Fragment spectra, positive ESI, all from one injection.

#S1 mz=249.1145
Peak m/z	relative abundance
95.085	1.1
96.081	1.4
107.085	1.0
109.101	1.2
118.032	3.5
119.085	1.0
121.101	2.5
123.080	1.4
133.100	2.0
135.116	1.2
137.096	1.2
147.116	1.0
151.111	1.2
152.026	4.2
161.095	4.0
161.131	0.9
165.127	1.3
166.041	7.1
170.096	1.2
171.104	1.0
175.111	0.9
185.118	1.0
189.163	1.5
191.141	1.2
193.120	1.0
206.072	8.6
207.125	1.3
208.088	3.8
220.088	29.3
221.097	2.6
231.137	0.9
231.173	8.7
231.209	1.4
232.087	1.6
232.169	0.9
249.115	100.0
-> Tentative composition C14H18ClN2+. Estimated probability 0.69. RT = 7.6 min.
Peak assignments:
  m/z 96.081 C6H10N+ (C8H8ClN lost)
  m/z 109.101 C8H13+ (C6H5ClN2 lost)
  m/z 121.101 C9H13+ (C5H5ClN2 lost)
  m/z 133.100 C10H13+ (C4H5ClN2 lost)
  m/z 135.116 C10H15+ (C4H3ClN2 lost)
  m/z 152.026 C8H7ClN+ (C6H11N lost)
  m/z 166.041 C9H9ClN+ (C5H9N lost)
  m/z 206.072 C12H13ClN+ (C2H5N lost)
  m/z 208.088 C12H15ClN+ (C2H3N lost)
  m/z 220.088 C13H15ClN+ (CH3N lost)
  m/z 249.115 C14H18ClN2+ (precursor)

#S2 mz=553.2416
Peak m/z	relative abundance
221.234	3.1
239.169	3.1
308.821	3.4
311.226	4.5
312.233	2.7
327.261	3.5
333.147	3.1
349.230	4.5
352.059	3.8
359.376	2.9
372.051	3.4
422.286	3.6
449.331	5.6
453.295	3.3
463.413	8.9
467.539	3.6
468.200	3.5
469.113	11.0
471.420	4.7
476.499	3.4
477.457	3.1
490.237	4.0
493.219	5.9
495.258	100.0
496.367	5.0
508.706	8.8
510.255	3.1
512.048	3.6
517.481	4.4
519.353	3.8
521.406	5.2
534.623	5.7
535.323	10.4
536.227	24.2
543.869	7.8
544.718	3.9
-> Unknown. RT = 9.7 min

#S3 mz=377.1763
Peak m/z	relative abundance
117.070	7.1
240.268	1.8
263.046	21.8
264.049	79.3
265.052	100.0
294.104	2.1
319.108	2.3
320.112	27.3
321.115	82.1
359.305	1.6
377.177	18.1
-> Neutral losses: C4H8 to 321.115. Fragments with one fitting formula: 117.070 C9H9+. RT = 14.6 min

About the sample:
Organism: Mus musculus
MS platform: LTQ Orbitrap Velos
Sample metadata: method: LC-MS/MS lipidomics, positive mode, C18 150 mm; time: 2 days; strain: C57BL/6J; extract: MPLEx chloroform/methanol, lipid phase; treatment: wild-type West Nile virus; material: brain cortex
Dataset: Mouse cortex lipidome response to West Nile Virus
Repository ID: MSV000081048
